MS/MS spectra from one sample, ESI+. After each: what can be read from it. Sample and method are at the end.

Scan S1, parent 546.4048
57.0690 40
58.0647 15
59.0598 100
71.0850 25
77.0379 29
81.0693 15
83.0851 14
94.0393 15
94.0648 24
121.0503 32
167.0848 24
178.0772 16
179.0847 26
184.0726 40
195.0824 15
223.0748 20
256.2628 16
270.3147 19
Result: By mass alone: 94.0648 C6H8N+, 58.0647 C3H8N+. Observed at 18.3 min.

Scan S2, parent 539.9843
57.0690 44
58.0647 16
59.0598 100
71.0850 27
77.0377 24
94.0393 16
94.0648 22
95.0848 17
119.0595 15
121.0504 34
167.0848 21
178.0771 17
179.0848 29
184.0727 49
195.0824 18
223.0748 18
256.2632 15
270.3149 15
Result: By mass alone: 94.0648 C6H8N+, 58.0647 C3H8N+. Observed at 18.1 min.

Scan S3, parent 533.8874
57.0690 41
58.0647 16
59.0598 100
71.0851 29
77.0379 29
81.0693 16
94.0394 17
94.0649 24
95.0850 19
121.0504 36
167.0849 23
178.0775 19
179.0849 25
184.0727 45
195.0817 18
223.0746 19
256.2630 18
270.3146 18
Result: By mass alone: 94.0649 C6H8N+, 71.0851 C5H11+, 58.0647 C3H8N+. Observed at 18.2 min.

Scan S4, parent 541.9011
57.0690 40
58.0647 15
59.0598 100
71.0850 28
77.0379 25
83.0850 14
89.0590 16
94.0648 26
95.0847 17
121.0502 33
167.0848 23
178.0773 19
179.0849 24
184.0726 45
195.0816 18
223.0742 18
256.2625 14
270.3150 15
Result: By mass alone: 94.0648 C6H8N+, 58.0647 C3H8N+. Observed at 18.1 min.

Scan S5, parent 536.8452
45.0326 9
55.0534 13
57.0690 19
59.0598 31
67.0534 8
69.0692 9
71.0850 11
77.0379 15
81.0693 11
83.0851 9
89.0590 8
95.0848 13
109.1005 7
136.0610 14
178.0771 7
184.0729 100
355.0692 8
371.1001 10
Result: No confident match or formula. Observed at 18.1 min.

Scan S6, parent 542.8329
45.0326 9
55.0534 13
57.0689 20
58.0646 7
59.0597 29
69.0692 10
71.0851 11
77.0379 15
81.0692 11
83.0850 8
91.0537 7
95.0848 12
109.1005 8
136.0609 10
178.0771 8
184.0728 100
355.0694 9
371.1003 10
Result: By mass alone: 71.0851 C5H11+. Observed at 18.1 min.

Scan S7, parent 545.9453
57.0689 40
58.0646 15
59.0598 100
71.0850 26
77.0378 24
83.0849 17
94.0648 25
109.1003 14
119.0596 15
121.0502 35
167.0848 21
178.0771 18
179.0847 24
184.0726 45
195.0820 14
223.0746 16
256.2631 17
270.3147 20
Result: By mass alone: 94.0648 C6H8N+. Observed at 18.2 min.

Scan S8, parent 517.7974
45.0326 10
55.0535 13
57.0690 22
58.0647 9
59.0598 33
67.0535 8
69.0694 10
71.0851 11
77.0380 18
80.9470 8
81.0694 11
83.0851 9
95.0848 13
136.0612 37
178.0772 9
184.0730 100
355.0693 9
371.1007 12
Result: By mass alone: 71.0851 C5H11+, 58.0647 C3H8N+. Observed at 18.2 min.

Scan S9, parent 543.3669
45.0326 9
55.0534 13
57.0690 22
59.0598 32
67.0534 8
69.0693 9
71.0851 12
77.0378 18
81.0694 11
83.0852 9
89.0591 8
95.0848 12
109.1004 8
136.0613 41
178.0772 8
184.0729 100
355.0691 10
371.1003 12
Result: By mass alone: 83.0852 C6H11+. Observed at 18.2 min.

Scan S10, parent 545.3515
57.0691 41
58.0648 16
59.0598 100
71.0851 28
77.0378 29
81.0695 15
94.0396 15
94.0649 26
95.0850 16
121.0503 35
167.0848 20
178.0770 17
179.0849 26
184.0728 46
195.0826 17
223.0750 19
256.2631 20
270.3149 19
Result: By mass alone: 94.0649 C6H8N+, 94.0396 C4H4N3+, 81.0695 C6H9+, 58.0648 C3H8N+. Observed at 18.2 min.

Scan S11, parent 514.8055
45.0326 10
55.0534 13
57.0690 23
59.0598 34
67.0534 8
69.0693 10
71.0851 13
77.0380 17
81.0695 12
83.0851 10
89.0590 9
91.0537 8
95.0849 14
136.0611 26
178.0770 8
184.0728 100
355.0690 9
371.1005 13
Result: By mass alone: 81.0695 C6H9+. Observed at 18.3 min.

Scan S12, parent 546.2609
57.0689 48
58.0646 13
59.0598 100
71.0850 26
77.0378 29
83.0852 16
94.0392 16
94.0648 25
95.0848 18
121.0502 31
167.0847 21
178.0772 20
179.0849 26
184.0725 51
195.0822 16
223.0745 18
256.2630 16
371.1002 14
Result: By mass alone: 94.0648 C6H8N+, 83.0852 C6H11+. Observed at 18.1 min.

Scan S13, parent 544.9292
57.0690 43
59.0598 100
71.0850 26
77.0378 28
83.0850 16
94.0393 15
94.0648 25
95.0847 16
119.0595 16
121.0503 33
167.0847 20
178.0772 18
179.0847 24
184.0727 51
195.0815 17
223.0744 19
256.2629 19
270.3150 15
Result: By mass alone: 94.0648 C6H8N+. Observed at 18.1 min.

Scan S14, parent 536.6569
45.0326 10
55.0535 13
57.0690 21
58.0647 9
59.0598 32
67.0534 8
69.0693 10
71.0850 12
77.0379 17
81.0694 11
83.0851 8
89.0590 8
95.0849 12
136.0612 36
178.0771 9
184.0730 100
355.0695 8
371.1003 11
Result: Not annotated. Observed at 18.1 min.

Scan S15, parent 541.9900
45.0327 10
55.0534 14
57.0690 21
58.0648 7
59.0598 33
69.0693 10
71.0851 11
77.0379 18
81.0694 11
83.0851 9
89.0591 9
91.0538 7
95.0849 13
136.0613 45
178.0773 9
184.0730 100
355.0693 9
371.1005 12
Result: By mass alone: 58.0648 C3H8N+. Observed at 18.2 min.

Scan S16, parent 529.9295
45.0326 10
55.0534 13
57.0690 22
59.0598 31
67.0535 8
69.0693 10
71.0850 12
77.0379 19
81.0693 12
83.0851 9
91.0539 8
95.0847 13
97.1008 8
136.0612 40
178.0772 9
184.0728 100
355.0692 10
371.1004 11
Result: By mass alone: 97.1008 C7H13+, 91.0539 C7H7+. Observed at 18.2 min.

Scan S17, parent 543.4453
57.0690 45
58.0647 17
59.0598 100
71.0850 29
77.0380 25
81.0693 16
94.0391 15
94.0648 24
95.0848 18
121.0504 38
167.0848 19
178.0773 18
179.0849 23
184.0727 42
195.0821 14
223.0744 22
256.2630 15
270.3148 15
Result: By mass alone: 94.0648 C6H8N+, 58.0647 C3H8N+. Observed at 18.2 min.

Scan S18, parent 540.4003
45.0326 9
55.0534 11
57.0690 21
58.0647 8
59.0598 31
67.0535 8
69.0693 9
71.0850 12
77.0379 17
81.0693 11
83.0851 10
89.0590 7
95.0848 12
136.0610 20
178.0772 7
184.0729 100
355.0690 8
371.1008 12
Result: By mass alone: 58.0647 C3H8N+. Observed at 18.1 min.

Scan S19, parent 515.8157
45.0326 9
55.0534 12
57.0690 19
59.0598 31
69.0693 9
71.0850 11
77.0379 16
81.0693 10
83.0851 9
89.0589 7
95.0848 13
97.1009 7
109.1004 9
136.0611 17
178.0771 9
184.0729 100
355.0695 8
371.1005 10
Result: By mass alone: 97.1009 C7H13+, 83.0851 C6H11+. Observed at 18.1 min.

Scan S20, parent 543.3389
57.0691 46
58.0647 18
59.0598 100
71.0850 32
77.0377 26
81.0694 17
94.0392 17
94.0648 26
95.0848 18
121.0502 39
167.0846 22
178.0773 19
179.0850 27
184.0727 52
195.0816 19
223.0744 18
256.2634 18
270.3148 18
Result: By mass alone: 94.0648 C6H8N+, 58.0647 C3H8N+. Observed at 18.2 min.

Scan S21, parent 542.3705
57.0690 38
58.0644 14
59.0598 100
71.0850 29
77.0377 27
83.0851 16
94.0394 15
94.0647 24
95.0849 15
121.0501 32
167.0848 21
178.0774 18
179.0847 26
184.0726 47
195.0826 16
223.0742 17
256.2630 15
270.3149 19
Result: Unknown. Observed at 18.2 min.

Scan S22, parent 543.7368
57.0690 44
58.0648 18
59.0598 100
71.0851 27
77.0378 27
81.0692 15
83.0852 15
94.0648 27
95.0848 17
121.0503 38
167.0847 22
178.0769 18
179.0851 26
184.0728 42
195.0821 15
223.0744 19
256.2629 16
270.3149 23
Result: By mass alone: 94.0648 C6H8N+, 83.0852 C6H11+, 58.0648 C3H8N+. Observed at 18.3 min.

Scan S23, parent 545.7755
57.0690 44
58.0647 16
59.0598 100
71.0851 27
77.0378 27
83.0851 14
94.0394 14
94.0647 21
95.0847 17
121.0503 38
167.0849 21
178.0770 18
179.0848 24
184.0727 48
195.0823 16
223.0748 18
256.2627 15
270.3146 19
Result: By mass alone: 94.0647 C6H8N+, 71.0851 C5H11+. Observed at 18.2 min.

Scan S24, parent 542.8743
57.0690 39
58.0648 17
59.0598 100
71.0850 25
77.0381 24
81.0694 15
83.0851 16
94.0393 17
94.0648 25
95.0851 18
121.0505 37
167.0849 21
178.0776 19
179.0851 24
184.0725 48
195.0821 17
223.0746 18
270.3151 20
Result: By mass alone: 94.0648 C6H8N+, 58.0648 C3H8N+. Observed at 18.2 min.

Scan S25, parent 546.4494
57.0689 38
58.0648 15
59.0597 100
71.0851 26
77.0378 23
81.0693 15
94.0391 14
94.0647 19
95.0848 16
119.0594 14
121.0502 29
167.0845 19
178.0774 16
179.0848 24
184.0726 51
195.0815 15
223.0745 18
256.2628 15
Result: By mass alone: 94.0647 C6H8N+, 58.0648 C3H8N+. Observed at 18.1 min.

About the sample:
Study organism: Water
Method: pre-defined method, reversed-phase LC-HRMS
Material: river water passive sampler extract
Repository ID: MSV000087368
